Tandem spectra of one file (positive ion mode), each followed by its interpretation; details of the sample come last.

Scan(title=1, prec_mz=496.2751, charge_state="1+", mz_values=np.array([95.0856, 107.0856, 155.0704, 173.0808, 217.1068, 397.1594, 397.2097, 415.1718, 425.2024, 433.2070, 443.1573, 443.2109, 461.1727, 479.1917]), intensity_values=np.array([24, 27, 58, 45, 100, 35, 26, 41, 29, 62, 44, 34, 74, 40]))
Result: Best ion formula, uncertain: C22H42NO11+. This scan alone may not settle the call. Eluted at 6.1 min.
Assigned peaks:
  433.2070: C20H33O10+ (loss of C2H9NO)
  425.2024: C18H33O11+ (loss of C4H9N)
  397.2097: C20H31NO7+•
  217.1068: C10H17O5+
  173.0808: C8H13O4+
  155.0704: C8H11O3+
  107.0856: C8H11+
  95.0856: C7H11+

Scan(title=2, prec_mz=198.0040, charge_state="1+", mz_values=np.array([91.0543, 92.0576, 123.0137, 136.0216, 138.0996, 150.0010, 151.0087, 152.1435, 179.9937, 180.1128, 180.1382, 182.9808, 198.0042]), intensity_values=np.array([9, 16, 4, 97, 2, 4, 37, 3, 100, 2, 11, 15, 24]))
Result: C8H8NOS2+; most likely C8H7NOS2 as [M+H]+. No structure assigned. Eluted at 5.6 min.
Candidates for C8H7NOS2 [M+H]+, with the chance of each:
  2-methylsulfinyl-1,3-benzothiazole, CS(=O)c1nc2ccccc2s1 (in silico), p=21%
  something else, p=79%
Assigned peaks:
  198.0042: precursor
  182.9808: C7H5NOS2+•
  179.9937: C8H6NS2+ (loss of H2O)
  151.0087: C7H5NOS+•
  150.0010: C7H4NOS+ (loss of CH4S)
  136.0216: C7H6NS+ (loss of CH2OS)
  91.0543: C7H7+

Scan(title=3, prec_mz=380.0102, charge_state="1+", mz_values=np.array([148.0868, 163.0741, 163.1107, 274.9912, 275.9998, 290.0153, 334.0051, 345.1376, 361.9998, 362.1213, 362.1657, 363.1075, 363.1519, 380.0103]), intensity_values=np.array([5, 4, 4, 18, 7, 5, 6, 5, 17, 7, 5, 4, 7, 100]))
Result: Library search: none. Formula: undetermined. Mass differences fit H2O to 361.9998, CH2O2 to 334.0051. Low-mass fragments fit 148.0868 C8H10N3+. Eluted at 3.4 min.

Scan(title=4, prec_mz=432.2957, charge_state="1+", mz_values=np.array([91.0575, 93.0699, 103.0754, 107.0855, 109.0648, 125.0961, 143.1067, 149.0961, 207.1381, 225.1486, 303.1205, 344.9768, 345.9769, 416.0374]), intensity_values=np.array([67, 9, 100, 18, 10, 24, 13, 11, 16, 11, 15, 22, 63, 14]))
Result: C22H42NO7+; most likely C22H38O7 as [M+NH4]+. No structure assigned. This scan alone may not settle the call. Eluted at 9.7 min.
Candidates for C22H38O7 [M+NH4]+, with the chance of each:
  CC(C)(C)c1ccc(OCCOCCOCCOCCOCCOCCO)cc1 (in silico), p=12%
  something else, p=88%
Assigned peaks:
  225.1486: C13H21O3+
  207.1381: C13H19O2+
  149.0961: C10H13O+
  143.1067: C8H15O2+
  125.0961: C8H13O+
  109.0648: C7H9O+
  107.0855: C8H11+
  103.0754: C5H11O2+
  93.0699: C7H9+

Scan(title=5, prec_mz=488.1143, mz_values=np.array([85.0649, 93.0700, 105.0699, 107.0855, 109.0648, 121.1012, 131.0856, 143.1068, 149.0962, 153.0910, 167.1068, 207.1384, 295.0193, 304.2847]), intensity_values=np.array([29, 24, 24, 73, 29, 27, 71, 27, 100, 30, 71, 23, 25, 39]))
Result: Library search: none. Formula candidates: C27H19FNO7+, score 0.44; C18H22N3O13+, score 0.11. Low-mass fragments fit 167.1068 C10H15O2+, 153.0910 C9H13O2+, 149.0962 C10H13O+, 143.1068 C8H15O2+, 131.0856 C10H11+, 121.1012 C9H13+, 109.0648 C7H9O+, 107.0855 C8H11+, 105.0699 C8H9+, 93.0700 C7H9+, 85.0649 C5H9O+. Eluted at 9.9 min.

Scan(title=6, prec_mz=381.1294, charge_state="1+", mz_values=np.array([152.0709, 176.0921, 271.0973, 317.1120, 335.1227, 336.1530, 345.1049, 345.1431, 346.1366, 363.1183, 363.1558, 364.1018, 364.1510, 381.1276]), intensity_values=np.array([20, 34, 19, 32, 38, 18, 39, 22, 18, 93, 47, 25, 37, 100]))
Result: Best ion formula, uncertain: C17H21N2O8+. Eluted at 2.3 min.
Assigned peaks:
  381.1276: precursor
  364.1018: C17H18NO8+ (loss of NH3)
  363.1183: C17H19N2O7+ (loss of H2O)
  271.0973: C16H15O4+
  176.0921: C7H14NO4+
  152.0709: C8H10NO2+

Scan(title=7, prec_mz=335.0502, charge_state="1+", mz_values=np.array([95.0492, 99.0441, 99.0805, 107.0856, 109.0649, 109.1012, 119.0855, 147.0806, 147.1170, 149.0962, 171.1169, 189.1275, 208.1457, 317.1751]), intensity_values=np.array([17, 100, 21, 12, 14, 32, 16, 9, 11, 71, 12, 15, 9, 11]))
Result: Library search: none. Formula: undetermined. Low-mass fragments fit 119.0855 C9H11+, 109.1012 C8H13+, 109.0649 C7H9O+, 107.0856 C8H11+, 99.0805 C6H11O+, 99.0441 C5H7O2+, 95.0492 C6H7O+. Eluted at 6.9 min.

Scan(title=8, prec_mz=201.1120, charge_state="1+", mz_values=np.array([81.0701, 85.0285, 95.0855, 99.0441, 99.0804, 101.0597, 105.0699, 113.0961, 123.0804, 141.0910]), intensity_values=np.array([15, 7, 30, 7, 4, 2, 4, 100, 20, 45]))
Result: C10H17O4+; most likely C10H16O4 as [M+H]+. No structure assigned. Eluted at 6.1 min.
Assigned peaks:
  141.0910: C8H13O2+ (loss of C2H4O2)
  123.0804: C8H11O+ (loss of C2H6O3)
  113.0961: C7H13O+ (loss of C3H4O3)
  105.0699: C8H9+ (loss of C2H8O4)
  99.0804: C6H11O+
  99.0441: C5H7O2+
  95.0855: C7H11+
  85.0285: C4H5O2+
  81.0701: C6H9+

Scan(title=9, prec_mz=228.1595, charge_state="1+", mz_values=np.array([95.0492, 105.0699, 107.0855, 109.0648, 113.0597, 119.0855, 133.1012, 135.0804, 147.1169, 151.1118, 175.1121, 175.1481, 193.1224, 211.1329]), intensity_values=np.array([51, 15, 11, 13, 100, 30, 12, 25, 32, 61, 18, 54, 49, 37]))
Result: C12H22NO3+; most likely C12H18O3 as [M+NH4]+. No structure assigned. Eluted at 6.5 min.
Assigned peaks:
  211.1329: C12H19O3+ (loss of NH3)
  193.1224: C12H17O2+ (loss of H2O + NH3)
  175.1121: C12H15O+ (loss of 2 H2O + NH3)
  151.1118: C10H15O+ (loss of C2H7NO2)
  147.1169: C11H15+ (loss of CH7NO3)
  135.0804: C9H11O+ (loss of C3H11NO2)
  133.1012: C10H13+ (loss of C2H9NO3)
  119.0855: C9H11+
  113.0597: C6H9O2+
  109.0648: C7H9O+
  107.0855: C8H11+
  105.0699: C8H9+
  95.0492: C6H7O+

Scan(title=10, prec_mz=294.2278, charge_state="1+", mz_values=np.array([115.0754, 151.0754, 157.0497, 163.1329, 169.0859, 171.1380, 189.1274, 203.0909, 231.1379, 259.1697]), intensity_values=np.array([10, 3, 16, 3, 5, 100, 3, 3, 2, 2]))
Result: Best ion formula, uncertain: C14H32NO5+. Another ion of the same compound would help confirm this. Some main peaks are unassigned, so the spectrum may be mixed. Eluted at 8.9 min.

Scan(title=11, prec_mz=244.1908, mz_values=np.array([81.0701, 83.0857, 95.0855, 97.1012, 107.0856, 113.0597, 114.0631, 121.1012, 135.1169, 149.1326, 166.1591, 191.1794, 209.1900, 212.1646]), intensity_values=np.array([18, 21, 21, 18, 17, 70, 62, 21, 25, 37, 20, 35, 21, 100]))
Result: C13H26NO3+; most likely C13H25NO3 as [M+H]+. No structure assigned. Eluted at 8.4 min.
Assigned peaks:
  212.1646: C12H22NO2+ (loss of CH4O)
  166.1591: C11H20N+ (loss of C2H6O3)
  149.1326: C11H17+ (loss of C2H9NO3)
  135.1169: C10H15+
  121.1012: C9H13+
  113.0597: C6H9O2+
  107.0856: C8H11+
  97.1012: C7H13+
  95.0855: C7H11+
  83.0857: C6H11+
  81.0701: C6H9+

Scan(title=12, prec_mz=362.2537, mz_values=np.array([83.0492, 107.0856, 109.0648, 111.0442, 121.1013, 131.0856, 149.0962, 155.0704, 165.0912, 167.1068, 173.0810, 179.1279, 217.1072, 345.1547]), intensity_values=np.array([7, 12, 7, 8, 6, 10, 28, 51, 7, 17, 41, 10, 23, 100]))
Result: Composition C18H36NO6+; not identified further. Another ion of the same compound would help confirm this. Eluted at 7.7 min.
Assigned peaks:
  217.1072: C10H17O5+
  179.1279: C8H19O4+
  173.0810: C8H13O4+
  167.1068: C10H15O2+
  165.0912: C10H13O2+
  155.0704: C8H11O3+
  149.0962: C10H13O+
  131.0856: C10H11+
  121.1013: C9H13+
  111.0442: C6H7O2+
  109.0648: C7H9O+
  107.0856: C8H11+
  83.0492: C5H7O+

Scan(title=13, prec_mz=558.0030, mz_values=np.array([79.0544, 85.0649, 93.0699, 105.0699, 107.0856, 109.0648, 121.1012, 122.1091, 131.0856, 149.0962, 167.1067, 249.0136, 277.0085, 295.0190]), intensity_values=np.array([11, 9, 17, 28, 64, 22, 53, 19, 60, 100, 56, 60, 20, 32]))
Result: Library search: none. Formula: undetermined. Low-mass fragments fit 167.1067 C10H15O2+, 149.0962 C10H13O+, 131.0856 C10H11+, 121.1012 C9H13+, 109.0648 C7H9O+, 107.0856 C8H11+, 105.0699 C8H9+, 93.0699 C7H9+, 85.0649 C5H9O+, 79.0544 C6H7+. Eluted at 9.9 min.

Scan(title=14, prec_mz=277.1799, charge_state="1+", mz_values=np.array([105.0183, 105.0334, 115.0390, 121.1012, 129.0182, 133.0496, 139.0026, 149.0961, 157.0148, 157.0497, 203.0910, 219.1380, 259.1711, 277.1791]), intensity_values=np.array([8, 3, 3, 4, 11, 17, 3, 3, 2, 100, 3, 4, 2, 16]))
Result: Composition C17H25O3+; not identified further. This scan alone may not settle the call. Some main peaks are unassigned, so the spectrum may be mixed. Eluted at 7.9 min.

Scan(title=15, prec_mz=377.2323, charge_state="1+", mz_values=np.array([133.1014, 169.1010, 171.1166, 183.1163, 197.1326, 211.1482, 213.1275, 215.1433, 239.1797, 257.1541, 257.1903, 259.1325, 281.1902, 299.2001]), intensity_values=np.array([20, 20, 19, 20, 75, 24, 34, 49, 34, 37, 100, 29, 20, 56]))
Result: C22H33O5+; most likely C22H32O5 as [M+H]+. No structure assigned. Eluted at 6.8 min.
Assigned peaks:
  299.2001: C20H27O2+ (loss of C2H6O3)
  281.1902: C20H25O+ (loss of C2H8O4)
  259.1325: C16H19O3+
  257.1903: C18H25O+
  257.1541: C17H21O2+
  239.1797: C18H23+
  215.1433: C15H19O+
  213.1275: C15H17O+
  211.1482: C16H19+
  197.1326: C15H17+
  183.1163: C14H15+
  171.1166: C13H15+
  169.1010: C13H13+
  133.1014: C10H13+

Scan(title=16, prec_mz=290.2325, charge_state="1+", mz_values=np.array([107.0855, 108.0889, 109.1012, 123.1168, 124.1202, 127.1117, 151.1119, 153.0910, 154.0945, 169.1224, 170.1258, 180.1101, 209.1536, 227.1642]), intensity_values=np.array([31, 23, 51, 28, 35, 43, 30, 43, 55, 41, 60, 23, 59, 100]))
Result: Best ion formula, uncertain: C15H32NO4+. Eluted at 4.9 min.
Assigned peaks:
  227.1642: C13H23O3+ (loss of C2H9NO)
  209.1536: C13H21O2+ (loss of C2H11NO2)
  153.0910: C9H13O2+
  151.1119: C10H15O+
  127.1117: C8H15O+
  123.1168: C9H15+
  109.1012: C8H13+
  107.0855: C8H11+

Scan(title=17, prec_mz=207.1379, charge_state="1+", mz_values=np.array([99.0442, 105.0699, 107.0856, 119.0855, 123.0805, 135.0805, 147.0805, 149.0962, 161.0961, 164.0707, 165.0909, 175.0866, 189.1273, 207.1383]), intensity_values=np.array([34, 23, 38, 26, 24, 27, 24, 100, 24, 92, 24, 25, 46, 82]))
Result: C13H19O2+; most likely C13H18O2 as [M+H]+. No structure assigned. Eluted at 4.4 min.
Assigned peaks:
  207.1383: precursor
  189.1273: C13H17O+ (loss of H2O)
  165.0909: C10H13O2+ (loss of C3H6)
  161.0961: C11H13O+ (loss of C2H6O)
  149.0962: C10H13O+ (loss of C3H6O)
  147.0805: C10H11O+ (loss of C3H8O)
  135.0805: C9H11O+ (loss of C4H8O)
  123.0805: C8H11O+ (loss of C5H8O)
  119.0855: C9H11+ (loss of C4H8O2)
  107.0856: C8H11+
  105.0699: C8H9+
  99.0442: C5H7O2+

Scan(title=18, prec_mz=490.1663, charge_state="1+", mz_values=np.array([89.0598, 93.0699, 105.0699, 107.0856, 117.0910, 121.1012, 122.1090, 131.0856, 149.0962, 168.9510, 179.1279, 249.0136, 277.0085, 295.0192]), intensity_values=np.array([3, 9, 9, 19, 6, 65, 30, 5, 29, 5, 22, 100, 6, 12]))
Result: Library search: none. Formula: undetermined. Low-mass fragments fit 149.0962 C10H13O+, 121.1012 C9H13+, 117.0910 C6H13O2+, 107.0856 C8H11+, 105.0699 C8H9+, 93.0699 C7H9+. Eluted at 8.8 min.

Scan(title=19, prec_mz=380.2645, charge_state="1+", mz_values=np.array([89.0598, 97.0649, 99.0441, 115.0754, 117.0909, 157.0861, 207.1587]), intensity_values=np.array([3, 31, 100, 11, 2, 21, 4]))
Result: Best ion formula, uncertain: C18H38NO7+. Eluted at 9.2 min.
Assigned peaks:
  207.1587: C10H23O4+
  157.0861: C8H13O3+
  115.0754: C6H11O2+
  99.0441: C5H7O2+
  97.0649: C6H9O+

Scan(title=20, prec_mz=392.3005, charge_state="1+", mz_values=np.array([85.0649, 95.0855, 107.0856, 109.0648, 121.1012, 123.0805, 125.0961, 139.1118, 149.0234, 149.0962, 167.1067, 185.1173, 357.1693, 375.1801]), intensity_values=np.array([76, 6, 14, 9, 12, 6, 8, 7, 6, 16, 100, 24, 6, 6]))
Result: C20H42NO6+; most likely C20H38O6 as [M+NH4]+. No structure assigned. Eluted at 7.5 min.
Assigned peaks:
  185.1173: C10H17O3+
  167.1067: C10H15O2+
  149.0962: C10H13O+
  139.1118: C9H15O+
  125.0961: C8H13O+
  123.0805: C8H11O+
  121.1012: C9H13+
  109.0648: C7H9O+
  107.0856: C8H11+
  95.0855: C7H11+
  85.0649: C5H9O+

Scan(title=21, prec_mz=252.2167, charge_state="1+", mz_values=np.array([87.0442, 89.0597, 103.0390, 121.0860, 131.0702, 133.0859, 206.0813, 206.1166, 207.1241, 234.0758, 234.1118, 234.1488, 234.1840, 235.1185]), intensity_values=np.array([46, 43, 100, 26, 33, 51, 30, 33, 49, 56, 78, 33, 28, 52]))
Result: Best ion formula, uncertain: C12H30NO4+. Another ion of the same compound would help confirm this. Eluted at 3.1 min.

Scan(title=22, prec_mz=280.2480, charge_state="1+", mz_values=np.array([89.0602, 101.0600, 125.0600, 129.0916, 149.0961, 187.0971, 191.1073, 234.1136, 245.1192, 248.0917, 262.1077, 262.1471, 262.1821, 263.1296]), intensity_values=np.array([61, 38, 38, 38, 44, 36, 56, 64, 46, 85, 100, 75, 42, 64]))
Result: Best ion formula, uncertain: C14H34NO4+. The call may need more than this one scan. Eluted at 5.4 min.

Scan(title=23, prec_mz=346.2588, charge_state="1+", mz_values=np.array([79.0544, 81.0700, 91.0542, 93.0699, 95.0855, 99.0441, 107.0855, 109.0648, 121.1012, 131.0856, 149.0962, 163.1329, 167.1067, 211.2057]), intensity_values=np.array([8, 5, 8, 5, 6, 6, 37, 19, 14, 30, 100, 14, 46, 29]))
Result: C18H36NO5+; most likely C18H32O5 as [M+NH4]+. No structure assigned. Eluted at 9.7 min.
Assigned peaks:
  211.2057: C14H27O+
  167.1067: C10H15O2+
  163.1329: C8H19O3+
  149.0962: C10H13O+
  131.0856: C10H11+
  121.1012: C9H13+
  109.0648: C7H9O+
  107.0855: C8H11+
  99.0441: C5H7O2+
  95.0855: C7H11+
  93.0699: C7H9+
  91.0542: C7H7+
  81.0700: C6H9+
  79.0544: C6H7+

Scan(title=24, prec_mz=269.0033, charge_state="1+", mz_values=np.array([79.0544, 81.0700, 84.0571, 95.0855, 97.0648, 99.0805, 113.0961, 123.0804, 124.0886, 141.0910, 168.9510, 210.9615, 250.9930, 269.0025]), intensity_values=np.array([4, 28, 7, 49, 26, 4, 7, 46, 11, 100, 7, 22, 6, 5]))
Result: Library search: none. Formula: undetermined. Eluted at 4.6 min.

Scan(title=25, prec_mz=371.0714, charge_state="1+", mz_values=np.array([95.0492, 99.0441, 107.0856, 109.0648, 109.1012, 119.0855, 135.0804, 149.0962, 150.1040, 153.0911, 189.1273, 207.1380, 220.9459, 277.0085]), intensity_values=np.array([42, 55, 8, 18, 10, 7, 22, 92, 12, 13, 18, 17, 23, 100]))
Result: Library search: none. Formula candidates: C21H16NaO3S+, score 0.10; C14H20BrN4O3+, score 0.10; C14H15N2O10+, score 0.09. Low-mass fragments fit 153.0911 C9H13O2+, 149.0962 C10H13O+, 135.0804 C9H11O+, 119.0855 C9H11+, 109.1012 C8H13+, 109.0648 C7H9O+, 107.0856 C8H11+, 99.0441 C5H7O2+, 95.0492 C6H7O+. Eluted at 6.4 min.

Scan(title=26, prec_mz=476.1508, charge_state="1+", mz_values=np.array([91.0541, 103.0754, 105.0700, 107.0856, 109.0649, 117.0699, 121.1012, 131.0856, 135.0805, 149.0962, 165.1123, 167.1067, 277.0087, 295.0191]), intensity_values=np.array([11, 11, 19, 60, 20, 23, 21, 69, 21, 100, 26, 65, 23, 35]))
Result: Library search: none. Formula: undetermined. Low-mass fragments fit 167.1067 C10H15O2+, 165.1123 C7H17O4+, 149.0962 C10H13O+, 135.0805 C9H11O+, 131.0856 C10H11+, 121.1012 C9H13+, 117.0699 C9H9+, 109.0649 C7H9O+, 107.0856 C8H11+, 105.0700 C8H9+, 103.0754 C5H11O2+, 91.0541 C7H7+. Eluted at 8.9 min.

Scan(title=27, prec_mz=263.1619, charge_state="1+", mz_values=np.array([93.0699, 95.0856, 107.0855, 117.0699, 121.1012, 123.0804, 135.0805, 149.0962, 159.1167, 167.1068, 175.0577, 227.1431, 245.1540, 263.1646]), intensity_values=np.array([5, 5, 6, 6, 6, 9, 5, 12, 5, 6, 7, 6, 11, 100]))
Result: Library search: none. Formula: undetermined. Low-mass fragments fit 167.1068 C10H15O2+, 123.0804 C8H11O+, 121.1012 C9H13+, 107.0855 C8H11+, 95.0856 C7H11+, 93.0699 C7H9+. Eluted at 9.3 min.

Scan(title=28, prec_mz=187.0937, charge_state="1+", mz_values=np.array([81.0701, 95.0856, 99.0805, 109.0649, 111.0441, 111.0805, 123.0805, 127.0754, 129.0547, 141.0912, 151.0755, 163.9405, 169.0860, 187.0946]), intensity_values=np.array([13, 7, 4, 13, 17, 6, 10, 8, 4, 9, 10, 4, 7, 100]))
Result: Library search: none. Formula: undetermined. Low-mass fragments fit 129.0547 C6H9O3+, 111.0441 C6H7O2+. Eluted at 2.2 min.

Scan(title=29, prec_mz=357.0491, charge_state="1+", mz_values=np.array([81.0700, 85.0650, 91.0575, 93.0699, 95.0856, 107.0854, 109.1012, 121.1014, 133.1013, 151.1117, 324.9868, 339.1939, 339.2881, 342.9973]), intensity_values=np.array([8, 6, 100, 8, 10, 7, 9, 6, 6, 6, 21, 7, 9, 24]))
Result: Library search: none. Formula: undetermined. Low-mass fragments fit 151.1117 C10H15O+, 133.1013 C10H13+, 121.1014 C9H13+, 109.1012 C8H13+, 107.0854 C8H11+, 95.0856 C7H11+, 93.0699 C7H9+, 85.0650 C5H9O+, 81.0700 C6H9+. Eluted at 9.8 min.

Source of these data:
Source given for the study: environmental samples
Mass spectrometer: Q Exactive
Preparation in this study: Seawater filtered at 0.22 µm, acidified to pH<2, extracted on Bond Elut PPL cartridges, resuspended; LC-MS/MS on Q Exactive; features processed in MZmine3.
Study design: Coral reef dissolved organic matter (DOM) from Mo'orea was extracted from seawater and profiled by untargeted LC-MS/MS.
Method: Q Exactive LC-MS/MS, PPL extract
Setting: coral reef, Mo'orea
Material: seawater DOM (PPL extract)
Study: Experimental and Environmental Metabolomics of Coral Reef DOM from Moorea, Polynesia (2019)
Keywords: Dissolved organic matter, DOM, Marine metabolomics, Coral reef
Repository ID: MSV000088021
